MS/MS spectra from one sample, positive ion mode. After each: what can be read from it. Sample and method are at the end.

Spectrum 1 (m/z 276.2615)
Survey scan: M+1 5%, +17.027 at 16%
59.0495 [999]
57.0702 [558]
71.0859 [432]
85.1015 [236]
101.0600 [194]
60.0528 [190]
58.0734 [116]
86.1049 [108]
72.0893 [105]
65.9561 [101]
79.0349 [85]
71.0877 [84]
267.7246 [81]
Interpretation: Ion C16H35O3+, likely [M+H]+ of C16H34O3; structure open. What was isolated is the M+1 isotope of that ion. (p = 0.92). RT 22.1 min. Collision energy 35.

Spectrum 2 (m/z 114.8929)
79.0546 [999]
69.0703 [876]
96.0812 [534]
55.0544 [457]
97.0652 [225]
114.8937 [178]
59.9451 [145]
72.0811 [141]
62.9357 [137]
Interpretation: No confident match or formula. RT 22.1 min. Collision energy 35.

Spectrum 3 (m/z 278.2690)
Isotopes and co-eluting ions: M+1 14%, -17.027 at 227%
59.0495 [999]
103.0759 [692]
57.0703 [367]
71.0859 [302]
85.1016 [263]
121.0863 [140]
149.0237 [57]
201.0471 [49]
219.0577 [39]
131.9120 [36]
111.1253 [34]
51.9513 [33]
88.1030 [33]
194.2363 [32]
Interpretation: [M+NH4]+ of C15H32O3; a weak lead is 1-[2-(2-methoxyethoxy)ethoxy]decane, CCCCCCCCCCOCCOCCOC or something close to it. Class: Organooxygen compounds. (p = 0.52). RT 22.1 min. Collision energy 35.
Possible structures for C15H32O3 [M+NH4]+ (probability): 1-[2-(2-methoxyethoxy)ethoxy]decane, CCCCCCCCCCOCCOCCOC (52%); 2-(1-decoxypropan-2-yloxy)ethanol, CCCCCCCCCCOCC(C)OCCO (4%); none of these (44%)
Assigned peaks: m/z 57.0703 C4H9+; m/z 59.0495 C3H7O+; m/z 71.0859 C5H11+; m/z 85.1016 C6H13+ loss of C9H23NO3; m/z 103.0759 C5H11O2+ loss of C10H25NO; m/z 121.0863 C5H13O3+ loss of C10H23N

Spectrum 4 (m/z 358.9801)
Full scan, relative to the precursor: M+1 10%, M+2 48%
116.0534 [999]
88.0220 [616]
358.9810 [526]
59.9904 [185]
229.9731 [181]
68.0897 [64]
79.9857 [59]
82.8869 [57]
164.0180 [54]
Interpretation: Probably not a sample metabolite as such: aluminium adduct ion, AlC15H8O7S+. (p = 0.62). RT 22.1 min. Collision energy 35.

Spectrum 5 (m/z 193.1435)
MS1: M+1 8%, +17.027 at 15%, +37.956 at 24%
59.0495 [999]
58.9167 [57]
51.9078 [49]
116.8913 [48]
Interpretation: Ion C9H21O4+, likely [M+H]+ of C9H20O4; structure open. (p = 0.72). RT 22.1 min. Collision energy 35.
Assigned peaks: m/z 59.0495 C3H7O+ loss of C6H14O3

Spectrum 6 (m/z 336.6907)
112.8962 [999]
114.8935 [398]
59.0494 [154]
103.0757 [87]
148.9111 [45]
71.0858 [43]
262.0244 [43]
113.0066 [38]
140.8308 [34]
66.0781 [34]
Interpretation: Reads as inorganic or metal-containing ion. (p = 0.80). RT 22.1 min. Collision energy 35.

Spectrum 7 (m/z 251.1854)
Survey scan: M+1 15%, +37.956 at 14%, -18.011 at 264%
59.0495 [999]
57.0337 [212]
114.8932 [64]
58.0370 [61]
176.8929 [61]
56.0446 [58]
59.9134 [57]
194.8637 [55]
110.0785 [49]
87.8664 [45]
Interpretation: Tentatively Tetrapropylene glycol, CC(O)COC(C)COC(C)COC(C)CO (C12H26O5, [M+H]+). (p = 0.65). RT 22.1 min. Collision energy 35.
Possible structures for C12H26O5 [M+H]+ (probability): Tetrapropylene glycol, CC(O)COC(C)COC(C)COC(C)CO (65%); CC(O)COC(C)COCC(C)OCC(C)O (4%); none of these (31%)
Assigned peaks: m/z 57.0337 C3H5O+ loss of C9H22O4; m/z 59.0495 C3H7O+ loss of C9H20O4

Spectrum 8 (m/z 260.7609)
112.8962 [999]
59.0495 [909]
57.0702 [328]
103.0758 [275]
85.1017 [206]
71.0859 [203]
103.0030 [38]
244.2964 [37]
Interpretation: Unassigned. The spectrum may be mixed. RT 22.1 min. Collision energy 35.

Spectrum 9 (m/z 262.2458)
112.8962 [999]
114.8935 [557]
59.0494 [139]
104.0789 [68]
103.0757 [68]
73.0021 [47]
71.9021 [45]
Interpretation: Ion formula C15H33O3+; adduct and structure open. What was isolated is the M+1 isotope of that ion. The spectrum may be mixed. RT 22.1 min. Collision energy 35.

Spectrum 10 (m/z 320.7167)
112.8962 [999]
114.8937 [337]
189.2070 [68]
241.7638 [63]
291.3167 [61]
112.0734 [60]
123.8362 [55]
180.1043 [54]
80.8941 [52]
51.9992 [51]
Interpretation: Reads as inorganic or metal-containing ion. This scan alone may not settle the call. (p = 0.78). RT 22.1 min. Collision energy 35.

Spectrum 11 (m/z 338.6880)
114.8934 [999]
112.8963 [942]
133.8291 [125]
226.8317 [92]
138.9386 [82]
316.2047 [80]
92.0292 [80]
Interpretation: Reads as inorganic or metal-containing ion. (p = 0.65). RT 22.1 min. Collision energy 35.

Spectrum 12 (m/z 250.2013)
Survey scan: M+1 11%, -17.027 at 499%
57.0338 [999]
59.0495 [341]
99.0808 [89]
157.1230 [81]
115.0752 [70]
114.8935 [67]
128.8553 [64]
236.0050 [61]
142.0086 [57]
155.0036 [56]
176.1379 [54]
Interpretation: Ion formula probably C12H28NO4+. (p = 0.67). RT 22.1 min. Collision energy 35.
Possible structures for C12H24O4 [M+NH4]+ (probability): C=CCOCC(C)OCC(C)OCC(C)O (31%); 2-[2-(2-prop-2-enoxypropoxy)propoxy]propan-1-ol, C=CCOC(C)COC(C)COC(C)CO (5%); none of these (64%)
Assigned peaks: m/z 57.0338 C3H5O+ loss of C9H23NO3; m/z 59.0495 C3H7O+ loss of C9H21NO3; m/z 99.0808 C6H11O+ loss of C6H17NO3; m/z 115.0752 C6H11O2+ loss of C6H17NO2; m/z 157.1230 C9H17O2+ loss of C3H11NO2

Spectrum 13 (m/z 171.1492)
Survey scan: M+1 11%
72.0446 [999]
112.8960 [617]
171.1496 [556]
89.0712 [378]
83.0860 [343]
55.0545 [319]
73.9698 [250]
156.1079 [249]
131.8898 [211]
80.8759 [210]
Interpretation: Tentatively 3-Cyclohexyl-1,1-dimethylurea, CN(C)C(=O)NC1CCCCC1 (C9H18N2O, [M+H]+). (p = 0.58). RT 22.1 min. Collision energy 35.
Possible structures for C9H18N2O [M+H]+ (probability): 3-Cyclohexyl-1,1-dimethylurea, CN(C)C(=O)NC1CCCCC1 (58%); N,N,4,4,6-pentamethyl-5,6-dihydro-1,3-oxazin-2-amine, CC1CC(C)(C)N=C(N(C)C)O1 (5%); none of these (37%)
Assigned peaks: m/z 55.0545 C4H7+ loss of C5H12N2O; m/z 72.0446 C3H6NO+ loss of C6H13N; m/z 83.0860 C6H11+ loss of C3H8N2O; m/z 89.0712 C3H9N2O+ loss of C6H10; m/z 171.1496 precursor

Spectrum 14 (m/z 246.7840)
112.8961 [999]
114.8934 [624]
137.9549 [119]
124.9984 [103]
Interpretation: Reads as inorganic or metal-containing ion. (p = 0.65). RT 22.1 min. Collision energy 35.

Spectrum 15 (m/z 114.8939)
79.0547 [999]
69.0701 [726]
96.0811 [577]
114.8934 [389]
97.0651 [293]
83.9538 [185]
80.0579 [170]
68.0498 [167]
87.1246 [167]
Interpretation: Unknown. RT 22.1 min. Collision energy 35.

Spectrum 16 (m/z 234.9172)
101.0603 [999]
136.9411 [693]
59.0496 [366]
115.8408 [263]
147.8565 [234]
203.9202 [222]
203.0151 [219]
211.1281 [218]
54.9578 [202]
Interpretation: Neutral losses: H3PO4 to 136.9411. The spectrum may be mixed. RT 22.1 min. Collision energy 35.

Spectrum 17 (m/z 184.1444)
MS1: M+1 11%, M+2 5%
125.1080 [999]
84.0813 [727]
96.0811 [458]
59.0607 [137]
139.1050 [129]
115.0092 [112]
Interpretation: Ion formula probably C9H18N3O+. (p = 0.82). RT 22.1 min. Collision energy 35.
Assigned peaks: m/z 59.0607 C2H7N2+ loss of C7H11NO; m/z 84.0813 C5H10N+ loss of C4H8N2O; m/z 96.0811 C6H10N+ loss of C3H8N2O; m/z 125.1080 C7H13N2+ loss of C2H5NO

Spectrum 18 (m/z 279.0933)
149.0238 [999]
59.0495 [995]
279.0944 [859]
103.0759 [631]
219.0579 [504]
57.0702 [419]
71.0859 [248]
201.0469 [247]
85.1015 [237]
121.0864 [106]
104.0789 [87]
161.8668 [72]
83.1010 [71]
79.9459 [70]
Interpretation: Ion formula probably C18H16OP+. The spectrum may be mixed. RT 22.1 min. Collision energy 35.

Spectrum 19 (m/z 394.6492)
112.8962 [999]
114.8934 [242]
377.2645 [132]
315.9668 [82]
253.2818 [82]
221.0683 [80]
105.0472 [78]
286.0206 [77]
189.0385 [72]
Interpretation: Reads as inorganic or metal-containing ion. This scan alone may not settle the call. (p = 0.78). RT 22.2 min. Collision energy 35.

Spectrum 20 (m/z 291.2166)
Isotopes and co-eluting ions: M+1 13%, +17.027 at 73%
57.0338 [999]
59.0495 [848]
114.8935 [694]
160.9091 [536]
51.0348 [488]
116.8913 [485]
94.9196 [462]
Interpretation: Ion formula probably C15H31O5+. Much of the strong signal is not assigned to this ion. RT 22.2 min. Collision energy 35.

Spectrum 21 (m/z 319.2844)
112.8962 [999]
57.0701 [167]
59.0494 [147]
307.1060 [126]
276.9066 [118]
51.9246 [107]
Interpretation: Unassigned. The spectrum may be mixed. RT 22.2 min. Collision energy 35.

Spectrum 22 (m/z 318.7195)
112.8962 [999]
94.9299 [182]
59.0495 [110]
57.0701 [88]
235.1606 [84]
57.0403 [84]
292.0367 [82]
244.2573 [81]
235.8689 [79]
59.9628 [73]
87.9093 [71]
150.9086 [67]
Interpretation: Reads as inorganic or metal-containing ion. This scan alone may not settle the call. (p = 0.78) The spectrum may be mixed. RT 22.2 min. Collision energy 35.

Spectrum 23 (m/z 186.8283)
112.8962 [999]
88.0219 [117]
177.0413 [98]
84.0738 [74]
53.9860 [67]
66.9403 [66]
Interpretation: Reads as inorganic or metal-containing ion. (p = 0.65). RT 22.2 min. Collision energy 35.

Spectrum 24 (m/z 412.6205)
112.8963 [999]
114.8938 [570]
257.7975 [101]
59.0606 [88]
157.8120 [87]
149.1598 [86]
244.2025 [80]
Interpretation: Reads as inorganic or metal-containing ion. (p = 0.65). RT 22.2 min. Collision energy 35.

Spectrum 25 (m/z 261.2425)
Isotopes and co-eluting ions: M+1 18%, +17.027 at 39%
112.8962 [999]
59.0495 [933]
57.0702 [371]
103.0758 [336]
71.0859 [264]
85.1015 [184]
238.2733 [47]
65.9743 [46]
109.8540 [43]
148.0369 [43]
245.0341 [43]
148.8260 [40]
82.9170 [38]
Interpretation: Ion C15H33O3+, likely [M+H]+ of C15H32O3; structure open. Class: Organooxygen compounds. (p = 0.96). RT 22.2 min. Collision energy 35.
Possible structures for C15H32O3 [M+H]+ (probability): 1-[2-(2-methoxyethoxy)ethoxy]decane, CCCCCCCCCCOCCOCCOC (45%); none of these (55%)
Assigned peaks: m/z 57.0702 C4H9+; m/z 59.0495 C3H7O+; m/z 71.0859 C5H11+ loss of C10H22O3; m/z 85.1015 C6H13+ loss of C9H20O3; m/z 103.0758 C5H11O2+ loss of C10H22O

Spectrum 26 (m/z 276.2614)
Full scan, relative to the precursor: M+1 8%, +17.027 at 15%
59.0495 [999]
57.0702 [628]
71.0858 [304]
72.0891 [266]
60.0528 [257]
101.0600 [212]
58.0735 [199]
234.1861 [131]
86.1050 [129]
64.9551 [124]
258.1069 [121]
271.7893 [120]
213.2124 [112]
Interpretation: Ion C16H35O3+, likely [M+H]+ of C16H34O3; structure open. What was isolated is the M+1 isotope of that ion. (p = 0.92). RT 22.2 min. Collision energy 35.

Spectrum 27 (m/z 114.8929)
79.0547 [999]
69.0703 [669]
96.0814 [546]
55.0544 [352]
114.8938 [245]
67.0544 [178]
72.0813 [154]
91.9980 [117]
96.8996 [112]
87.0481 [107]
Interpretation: Unknown. The spectrum may be mixed. RT 22.2 min. Collision energy 35.

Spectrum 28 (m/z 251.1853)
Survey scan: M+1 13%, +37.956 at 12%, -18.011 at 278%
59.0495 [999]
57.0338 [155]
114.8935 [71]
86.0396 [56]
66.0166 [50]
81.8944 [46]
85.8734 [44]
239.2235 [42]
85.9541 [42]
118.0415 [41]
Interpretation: Tentatively Tetrapropylene glycol, CC(O)COC(C)COC(C)COC(C)CO (C12H26O5, [M+H]+). Class: Organooxygen compounds. (p = 0.65). RT 22.2 min. Collision energy 35.
Possible structures for C12H26O5 [M+H]+ (probability): Tetrapropylene glycol, CC(O)COC(C)COC(C)COC(C)CO (65%); none of these (35%)
Assigned peaks: m/z 57.0338 C3H5O+ loss of C9H22O4; m/z 59.0495 C3H7O+ loss of C9H20O4

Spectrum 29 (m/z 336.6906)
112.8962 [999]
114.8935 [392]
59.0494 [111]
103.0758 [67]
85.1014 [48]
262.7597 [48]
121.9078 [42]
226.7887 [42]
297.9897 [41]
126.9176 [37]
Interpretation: Reads as inorganic or metal-containing ion. (p = 0.80). RT 22.2 min. Collision energy 35.

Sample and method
Source: Vibrio cholerae
Acquired on: Thermo Fusion Orbitrap
Sample: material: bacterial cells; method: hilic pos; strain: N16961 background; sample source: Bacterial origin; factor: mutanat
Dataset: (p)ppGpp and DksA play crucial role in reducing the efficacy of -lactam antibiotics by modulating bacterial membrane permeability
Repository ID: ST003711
